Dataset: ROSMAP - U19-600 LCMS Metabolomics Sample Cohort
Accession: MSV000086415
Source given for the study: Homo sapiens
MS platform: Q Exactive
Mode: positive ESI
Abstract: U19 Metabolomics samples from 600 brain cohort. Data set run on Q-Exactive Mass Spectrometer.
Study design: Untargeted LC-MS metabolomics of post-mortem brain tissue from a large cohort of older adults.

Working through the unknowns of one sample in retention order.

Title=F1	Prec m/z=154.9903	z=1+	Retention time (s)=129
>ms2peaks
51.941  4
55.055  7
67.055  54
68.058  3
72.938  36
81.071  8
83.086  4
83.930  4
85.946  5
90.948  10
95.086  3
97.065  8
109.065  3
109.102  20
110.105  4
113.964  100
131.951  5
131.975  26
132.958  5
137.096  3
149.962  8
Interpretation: Reads as iron adduct ion (FeC4H7N2O+).

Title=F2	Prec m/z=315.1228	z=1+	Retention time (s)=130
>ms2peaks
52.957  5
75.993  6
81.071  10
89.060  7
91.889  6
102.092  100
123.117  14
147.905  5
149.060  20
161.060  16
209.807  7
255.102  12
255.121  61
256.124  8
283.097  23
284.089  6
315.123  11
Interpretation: Composition C18H19O5+; not identified further. A better scan would help confirm this.

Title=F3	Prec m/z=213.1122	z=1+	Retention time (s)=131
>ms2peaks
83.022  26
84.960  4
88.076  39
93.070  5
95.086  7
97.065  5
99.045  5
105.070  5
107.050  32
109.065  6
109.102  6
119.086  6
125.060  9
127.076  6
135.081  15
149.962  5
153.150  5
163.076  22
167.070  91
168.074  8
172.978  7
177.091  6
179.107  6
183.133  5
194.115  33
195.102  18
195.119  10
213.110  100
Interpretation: Precursor loses H2O to 195.102, C2H6O to 167.070. Low-mass fragments fit 135.081 C9H11O+, 127.076 C7H11O2+, 125.060 C7H9O2+, 119.086 C9H11+, 109.102 C8H13+, 109.065 C7H9O+, 107.050 C7H7O+, 105.070 C8H9+, 99.045 C5H7O2+, 97.065 C6H9O+, 95.086 C7H11+, 93.070 C7H9+, 88.076 C4H10NO+. No confident formula. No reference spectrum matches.

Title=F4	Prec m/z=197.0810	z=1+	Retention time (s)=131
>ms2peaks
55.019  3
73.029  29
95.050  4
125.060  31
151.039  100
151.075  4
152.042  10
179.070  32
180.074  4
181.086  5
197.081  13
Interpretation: Tentatively beta-Hydroxypropiovanillone, COc1cc(C(=O)CCO)ccc1O (C10H12O4, [M+H]+).
Chance of each structure for C10H12O4 [M+H]+: beta-Hydroxypropiovanillone, COc1cc(C(=O)CCO)ccc1O 56%; 3-hydroxy-1-(3-hydroxy-4-methoxyphenyl)propan-1-one, COc1ccc(C(=O)CCO)cc1O 3%; other 41%
Fragment ions: 197.081: C10H13O4+ precursor; 179.070: C10H11O3+ (H2O lost); 151.075: C9H11O2+ (CH2O2 lost); 151.039: C8H7O3+ (C2H6O lost); 125.060: C7H9O2+ (C3H4O2 lost); 73.029: C3H5O2+ (C7H8O2 lost)

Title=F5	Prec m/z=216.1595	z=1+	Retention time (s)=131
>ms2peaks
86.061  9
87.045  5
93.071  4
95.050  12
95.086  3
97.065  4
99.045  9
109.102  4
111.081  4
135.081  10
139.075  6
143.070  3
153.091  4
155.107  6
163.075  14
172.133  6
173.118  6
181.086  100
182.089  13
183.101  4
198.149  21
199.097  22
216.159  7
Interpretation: Tentative composition C11H22NO3+. Much of the strong signal is not assigned to this ion.

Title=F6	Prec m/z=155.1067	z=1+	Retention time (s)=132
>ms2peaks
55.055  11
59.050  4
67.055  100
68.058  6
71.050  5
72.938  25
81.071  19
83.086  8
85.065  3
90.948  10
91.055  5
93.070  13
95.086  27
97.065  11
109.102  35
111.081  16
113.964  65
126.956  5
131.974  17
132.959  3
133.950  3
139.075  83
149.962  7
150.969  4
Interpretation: C9H15O2+; most likely C9H14O2 as [M+H]+. No structure assigned.
Fragment ions: 139.075: C8H11O2+ (CH4 lost); 111.081: C7H11O+ (C2H4O lost); 109.102: C8H13+ (CH2O2 lost); 97.065: C6H9O+ (C3H6O lost); 95.086: C7H11+ (C2H4O2 lost); 93.070: C7H9+ (C2H6O2 lost); 91.055: C7H7+ (C2H8O2 lost); 83.086: C6H11+ (C3H4O2 lost); 81.071: C6H9+ (C3H6O2 lost); 71.050: C4H7O+ (C5H8O lost); 67.055: C5H7+ (C4H8O2 lost); 59.050: C3H7O+ (C6H8O lost); 55.055: C4H7+ (C5H8O2 lost)

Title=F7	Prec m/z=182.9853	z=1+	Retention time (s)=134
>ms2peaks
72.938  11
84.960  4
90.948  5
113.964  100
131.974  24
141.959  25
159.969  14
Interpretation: Reads as inorganic or metal-containing ion.

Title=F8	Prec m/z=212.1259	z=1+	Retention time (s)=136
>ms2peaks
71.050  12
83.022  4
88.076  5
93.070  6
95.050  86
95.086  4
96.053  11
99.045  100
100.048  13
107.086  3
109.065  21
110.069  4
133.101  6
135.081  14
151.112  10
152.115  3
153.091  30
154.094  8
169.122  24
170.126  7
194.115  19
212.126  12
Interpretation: Precursor loses H2O to 194.115. Low-mass fragments fit 88.076 C4H10NO+. Candidate ion formulas, none certain: C9H19NNaO3+ (score 0.14, explains 54%). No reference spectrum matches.

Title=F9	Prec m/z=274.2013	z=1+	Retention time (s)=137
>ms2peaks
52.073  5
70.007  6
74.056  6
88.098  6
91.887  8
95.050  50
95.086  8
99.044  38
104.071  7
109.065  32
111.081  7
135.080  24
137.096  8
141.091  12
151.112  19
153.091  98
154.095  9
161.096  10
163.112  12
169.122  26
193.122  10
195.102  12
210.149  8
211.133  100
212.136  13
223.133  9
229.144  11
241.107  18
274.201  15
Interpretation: Tentative composition C14H28NO4+.
Fragment ions: 274.201: C14H28NO4+ precursor; 229.144: C12H21O4+ (C2H7N lost); 211.133: C12H19O3+ (C2H9NO lost); 210.149: C12H20NO2+ (C2H8O2 lost); 193.122: C12H17O2+ (C2H11NO2 lost); 169.122: C10H17O2+ (C4H11NO2 lost); 163.112: C11H15O+ (C3H13NO3 lost); 161.096: C11H13O+ (C3H15NO3 lost); 141.091: C8H13O2+ (C6H15NO2 lost); 137.096: C9H13O+ (C5H15NO3 lost); 135.080: C9H11O+ (C5H17NO3 lost); 111.081: C7H11O+ (C7H17NO3 lost); 109.065: C7H9O+ (C7H19NO3 lost); 99.044: C5H7O2+ (C9H21NO2 lost); 95.086: C7H11+ (C7H17NO4 lost); 95.050: C6H7O+ (C8H21NO3 lost)

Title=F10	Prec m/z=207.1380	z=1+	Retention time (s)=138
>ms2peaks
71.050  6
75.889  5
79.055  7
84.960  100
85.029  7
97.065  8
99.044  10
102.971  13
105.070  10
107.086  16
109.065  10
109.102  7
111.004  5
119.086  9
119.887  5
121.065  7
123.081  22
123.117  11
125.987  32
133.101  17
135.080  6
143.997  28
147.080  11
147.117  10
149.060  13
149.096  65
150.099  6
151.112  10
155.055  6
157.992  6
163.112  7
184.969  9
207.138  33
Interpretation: Composition C13H19O2+; not identified further.
Fragment ions: 207.138: C13H19O2+ precursor; 163.112: C11H15O+ (C2H4O lost); 151.112: C10H15O+ (C3H4O lost); 149.096: C10H13O+ (C3H6O lost); 149.060: C9H9O2+ (C4H10 lost); 147.117: C11H15+ (C2H4O2 lost); 147.080: C10H11O+ (C3H8O lost); 135.080: C9H11O+ (C4H8O lost); 133.101: C10H13+ (C3H6O2 lost); 123.117: C9H15+ (C4H4O2 lost); 123.081: C8H11O+ (C5H8O lost); 121.065: C8H9O+ (C5H10O lost); 119.086: C9H11+ (C4H8O2 lost); 109.102: C8H13+ (C5H6O2 lost); 109.065: C7H9O+ (C6H10O lost); 107.086: C8H11+ (C5H8O2 lost); 105.070: C8H9+ (C5H10O2 lost); 99.044: C5H7O2+ (C8H12 lost); 97.065: C6H9O+ (C7H10O lost); 85.029: C4H5O2+ (C9H14 lost); 79.055: C6H7+ (C7H12O2 lost); 71.050: C4H7O+ (C9H12O lost)

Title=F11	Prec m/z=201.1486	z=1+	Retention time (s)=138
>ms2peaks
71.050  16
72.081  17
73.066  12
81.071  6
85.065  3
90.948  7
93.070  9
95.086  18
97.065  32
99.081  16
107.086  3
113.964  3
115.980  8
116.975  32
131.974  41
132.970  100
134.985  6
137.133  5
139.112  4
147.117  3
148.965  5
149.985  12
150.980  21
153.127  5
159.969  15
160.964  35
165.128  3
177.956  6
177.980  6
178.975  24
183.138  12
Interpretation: Tentative composition C11H21O3+. Much of the strong signal is not assigned to this ion.

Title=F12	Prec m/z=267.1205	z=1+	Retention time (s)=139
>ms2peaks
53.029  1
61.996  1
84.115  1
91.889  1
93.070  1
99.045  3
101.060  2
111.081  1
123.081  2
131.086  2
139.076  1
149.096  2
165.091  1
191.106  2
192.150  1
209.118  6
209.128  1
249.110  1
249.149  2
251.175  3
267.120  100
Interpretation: C12H20NaO5+; most likely C12H20O5 as [M+Na]+. No structure assigned. A better scan would help confirm this.
Fragment ions: 267.120: C12H20NaO5+ precursor; 249.110: C12H18NaO4+ (H2O lost); 209.118: C12H17O3+ (H3NaO2 lost); 191.106: C12H15O2+ (H5NaO3 lost); 165.091: C10H13O2+ (C2H7NaO3 lost); 149.096: C10H13O+ (C2H7NaO4 lost); 139.076: C8H11O2+ (C4H9NaO3 lost); 131.086: C10H11+ (C2H9NaO5 lost); 123.081: C8H11O+ (C4H9NaO4 lost); 111.081: C7H11O+ (C5H9NaO4 lost); 101.060: C5H9O2+ (C7H11NaO3 lost); 99.045: C5H7O2+ (C7H13NaO3 lost); 93.070: C7H9+ (C5H11NaO5 lost)

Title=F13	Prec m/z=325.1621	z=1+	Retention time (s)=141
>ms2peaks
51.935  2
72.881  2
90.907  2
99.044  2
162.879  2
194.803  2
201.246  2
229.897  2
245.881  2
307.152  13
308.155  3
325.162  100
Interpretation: Tentative composition C15H26NaO6+.

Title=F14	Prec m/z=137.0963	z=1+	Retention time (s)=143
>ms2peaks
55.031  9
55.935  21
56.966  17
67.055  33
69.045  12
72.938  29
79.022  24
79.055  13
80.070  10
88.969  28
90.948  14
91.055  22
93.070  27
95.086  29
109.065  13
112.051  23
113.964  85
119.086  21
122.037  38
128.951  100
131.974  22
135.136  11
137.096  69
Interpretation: C9H13O+; most likely C9H12O as [M+H]+. No structure assigned.

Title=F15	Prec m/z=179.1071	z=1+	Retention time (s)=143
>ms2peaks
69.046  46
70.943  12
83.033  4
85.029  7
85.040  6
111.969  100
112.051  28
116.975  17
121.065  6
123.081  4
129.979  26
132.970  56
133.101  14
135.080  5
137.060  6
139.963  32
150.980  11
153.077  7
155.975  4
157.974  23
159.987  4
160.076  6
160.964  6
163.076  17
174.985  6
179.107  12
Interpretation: Tentative composition C11H15O2+. Much of the strong signal is not assigned to this ion.
